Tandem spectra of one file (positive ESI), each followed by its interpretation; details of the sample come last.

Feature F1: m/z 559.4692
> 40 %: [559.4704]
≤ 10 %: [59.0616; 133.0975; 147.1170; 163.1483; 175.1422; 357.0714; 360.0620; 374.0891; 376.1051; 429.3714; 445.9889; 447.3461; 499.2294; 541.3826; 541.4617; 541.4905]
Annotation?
Best ion formula, uncertain: C36H63O4+. A better scan would help confirm this. RT = 179 s

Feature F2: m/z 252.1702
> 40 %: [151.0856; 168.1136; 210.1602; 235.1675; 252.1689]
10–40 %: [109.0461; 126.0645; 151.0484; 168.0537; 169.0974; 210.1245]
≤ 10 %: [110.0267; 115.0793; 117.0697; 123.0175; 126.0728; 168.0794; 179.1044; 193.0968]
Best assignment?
Losses from the precursor: C2H2O to 210.1602, C3H6 to 210.1245. Formula candidates: C13H22N3O2+ (62% of fragment height). Assuming C13H22N3O2+: fragment formulas: 210.1602 C11H20N3O+, 210.1245 C10H16N3O2+, 193.0968 C10H13N2O2+, 169.0974 C8H13N2O2+, 168.1136 C8H14N3O+, 151.0856 C8H11N2O+. RT = 181 s

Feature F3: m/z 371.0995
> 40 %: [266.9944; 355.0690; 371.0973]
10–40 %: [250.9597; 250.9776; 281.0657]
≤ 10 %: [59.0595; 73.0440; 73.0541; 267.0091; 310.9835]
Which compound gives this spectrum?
Likely siloxane background ion. RT = 176 s

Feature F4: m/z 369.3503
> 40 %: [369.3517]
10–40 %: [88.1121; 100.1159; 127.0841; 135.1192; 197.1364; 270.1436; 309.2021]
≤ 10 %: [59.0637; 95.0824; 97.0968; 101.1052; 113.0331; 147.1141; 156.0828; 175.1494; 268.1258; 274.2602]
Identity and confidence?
Ion formula C27H45+; adduct and structure open. A better scan would help confirm this. RT = 181 s

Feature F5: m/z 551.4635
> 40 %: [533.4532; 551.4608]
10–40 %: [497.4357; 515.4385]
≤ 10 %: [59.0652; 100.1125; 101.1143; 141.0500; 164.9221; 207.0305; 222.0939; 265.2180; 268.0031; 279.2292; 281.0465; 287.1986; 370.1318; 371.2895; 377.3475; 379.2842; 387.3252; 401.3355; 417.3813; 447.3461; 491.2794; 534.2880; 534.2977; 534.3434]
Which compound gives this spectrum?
Losses from the precursor: H2O to 533.4532, 3 H2O to 497.4357. Fragments with one fitting formula: 100.1125 C6H14N+. RT = 179 s

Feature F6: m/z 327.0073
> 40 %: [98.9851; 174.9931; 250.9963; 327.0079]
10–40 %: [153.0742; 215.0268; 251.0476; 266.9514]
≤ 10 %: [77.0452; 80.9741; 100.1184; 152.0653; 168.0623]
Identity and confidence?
C9H19Cl3O4P+; most likely C9H18Cl3O4P as [M+H]+. No structure assigned. RT = 181 s

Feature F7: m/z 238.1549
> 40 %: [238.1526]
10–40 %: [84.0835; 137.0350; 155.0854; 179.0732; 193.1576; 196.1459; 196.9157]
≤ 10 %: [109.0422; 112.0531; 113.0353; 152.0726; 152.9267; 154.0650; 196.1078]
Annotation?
Losses from the precursor: C2H2O to 196.1459, C3H6 to 196.1078. RT = 183 s

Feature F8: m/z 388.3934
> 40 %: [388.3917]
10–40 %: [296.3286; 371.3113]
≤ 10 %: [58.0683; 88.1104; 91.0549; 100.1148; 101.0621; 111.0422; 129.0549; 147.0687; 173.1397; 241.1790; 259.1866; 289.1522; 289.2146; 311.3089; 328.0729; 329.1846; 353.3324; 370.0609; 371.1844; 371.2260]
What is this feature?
Ion formula C27H50N+; adduct and structure open. RT = 184 s

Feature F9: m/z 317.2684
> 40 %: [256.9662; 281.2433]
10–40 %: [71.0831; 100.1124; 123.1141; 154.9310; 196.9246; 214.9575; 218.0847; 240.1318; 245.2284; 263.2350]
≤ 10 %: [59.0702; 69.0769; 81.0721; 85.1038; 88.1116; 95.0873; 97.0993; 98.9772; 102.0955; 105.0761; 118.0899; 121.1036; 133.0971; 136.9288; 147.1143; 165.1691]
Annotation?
Best ion formula, uncertain: C18H37O4+. Much of the strong signal is not assigned to this ion. RT = 173 s

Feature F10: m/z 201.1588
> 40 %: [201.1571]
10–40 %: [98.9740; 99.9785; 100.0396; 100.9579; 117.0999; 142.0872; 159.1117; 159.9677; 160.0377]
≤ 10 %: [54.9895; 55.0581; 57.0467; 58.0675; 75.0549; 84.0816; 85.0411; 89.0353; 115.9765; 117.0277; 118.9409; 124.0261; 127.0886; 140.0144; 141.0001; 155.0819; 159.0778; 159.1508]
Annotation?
Losses from the precursor: C3H6 to 159.1117. Fragments with one fitting formula: 142.0872 C7H12NO2+, 100.0396 C4H6NO2+, 84.0816 C5H10N+, 75.0549 C2H7N2O+. RT = 171 s

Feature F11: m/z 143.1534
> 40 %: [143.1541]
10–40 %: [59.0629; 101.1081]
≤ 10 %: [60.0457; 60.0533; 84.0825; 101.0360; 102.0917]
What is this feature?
C8H19N2+; most likely C8H18N2 as [M+H]+. No structure assigned. RT = 175 s

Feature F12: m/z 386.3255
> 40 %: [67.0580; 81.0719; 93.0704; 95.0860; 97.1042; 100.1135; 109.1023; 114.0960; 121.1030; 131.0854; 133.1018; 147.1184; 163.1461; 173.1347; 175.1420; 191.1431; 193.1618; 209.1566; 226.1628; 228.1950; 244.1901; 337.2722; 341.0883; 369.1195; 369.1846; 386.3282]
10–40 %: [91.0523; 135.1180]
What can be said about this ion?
Best ion formula, uncertain: C22H44NO4+. Much of the strong signal is not assigned to this ion. RT = 181 s

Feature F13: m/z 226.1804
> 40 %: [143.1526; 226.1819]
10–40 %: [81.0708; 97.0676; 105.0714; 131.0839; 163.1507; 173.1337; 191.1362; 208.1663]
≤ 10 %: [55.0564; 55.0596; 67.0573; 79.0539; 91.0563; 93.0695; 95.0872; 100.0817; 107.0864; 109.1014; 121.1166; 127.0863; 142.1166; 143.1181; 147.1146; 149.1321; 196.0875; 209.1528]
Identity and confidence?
Ion formula C13H24NO2+; adduct and structure open. A better scan would help confirm this. RT = 181 s

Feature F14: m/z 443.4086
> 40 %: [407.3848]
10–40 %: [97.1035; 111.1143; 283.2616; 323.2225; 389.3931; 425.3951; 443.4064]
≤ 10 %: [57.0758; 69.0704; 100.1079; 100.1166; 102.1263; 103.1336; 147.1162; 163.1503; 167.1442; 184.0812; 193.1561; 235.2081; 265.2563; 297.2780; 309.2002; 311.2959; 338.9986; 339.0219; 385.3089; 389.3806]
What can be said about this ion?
Best ion formula, uncertain: C27H55O4+. RT = 176 s

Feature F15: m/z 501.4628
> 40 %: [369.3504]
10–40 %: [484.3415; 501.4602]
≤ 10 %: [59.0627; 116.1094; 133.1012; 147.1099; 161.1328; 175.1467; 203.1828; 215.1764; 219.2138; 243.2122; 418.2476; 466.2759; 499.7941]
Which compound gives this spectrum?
Formula candidates: C34H61O2+ (39% of fragment height); C29H61N2O4+ (46% of fragment height). RT = 179 s

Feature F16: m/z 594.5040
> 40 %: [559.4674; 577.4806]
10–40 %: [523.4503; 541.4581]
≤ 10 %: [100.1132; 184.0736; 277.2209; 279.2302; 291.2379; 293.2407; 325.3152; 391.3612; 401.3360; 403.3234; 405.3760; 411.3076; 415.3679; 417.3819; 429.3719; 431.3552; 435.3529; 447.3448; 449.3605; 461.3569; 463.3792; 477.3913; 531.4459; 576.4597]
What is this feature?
Losses from the precursor: NH3 to 577.4806, H2O + NH3 to 559.4674. Fragments with one fitting formula: 100.1132 C6H14N+. RT = 177 s

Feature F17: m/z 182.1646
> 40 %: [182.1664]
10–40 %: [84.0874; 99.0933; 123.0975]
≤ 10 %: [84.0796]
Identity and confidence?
Best ion formula, uncertain: C10H20N3+. The call may need more than this one scan. RT = 172 s

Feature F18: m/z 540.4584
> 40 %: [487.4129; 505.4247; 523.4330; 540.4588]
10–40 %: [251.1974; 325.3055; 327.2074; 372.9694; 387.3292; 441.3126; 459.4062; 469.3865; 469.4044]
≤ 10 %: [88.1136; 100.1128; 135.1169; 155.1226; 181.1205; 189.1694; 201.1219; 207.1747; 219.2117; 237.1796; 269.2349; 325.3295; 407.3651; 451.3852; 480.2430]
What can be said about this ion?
Best ion formula, uncertain: C32H62NO5+. A better scan would help confirm this. RT = 179 s.
Fragment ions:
- 100.1128 C6H14N+
- 135.1169 C10H15+
- 207.1747 C14H23O+
- 219.2117 C16H27+
- 407.3651 C30H47+
- 459.4062 C27H55O5+ loss of C5H7N
- 469.3865 C28H53O5+ loss of C4H9N
- 469.4044 C32H53O2+ loss of H9NO3
- 487.4129 C32H55O3+ loss of 2 H2O + NH3
- 505.4247 C32H57O4+ loss of H2O + NH3
- 523.4330 C32H59O5+ loss of NH3
- 540.4588 C32H62NO5+ (precursor)

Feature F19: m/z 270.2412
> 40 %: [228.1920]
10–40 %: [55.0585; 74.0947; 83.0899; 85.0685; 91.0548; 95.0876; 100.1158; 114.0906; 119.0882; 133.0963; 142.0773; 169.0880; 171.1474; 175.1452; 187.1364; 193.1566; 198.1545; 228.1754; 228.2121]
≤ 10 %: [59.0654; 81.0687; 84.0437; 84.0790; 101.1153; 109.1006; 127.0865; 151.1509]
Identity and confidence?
Not annotated. RT = 178 s

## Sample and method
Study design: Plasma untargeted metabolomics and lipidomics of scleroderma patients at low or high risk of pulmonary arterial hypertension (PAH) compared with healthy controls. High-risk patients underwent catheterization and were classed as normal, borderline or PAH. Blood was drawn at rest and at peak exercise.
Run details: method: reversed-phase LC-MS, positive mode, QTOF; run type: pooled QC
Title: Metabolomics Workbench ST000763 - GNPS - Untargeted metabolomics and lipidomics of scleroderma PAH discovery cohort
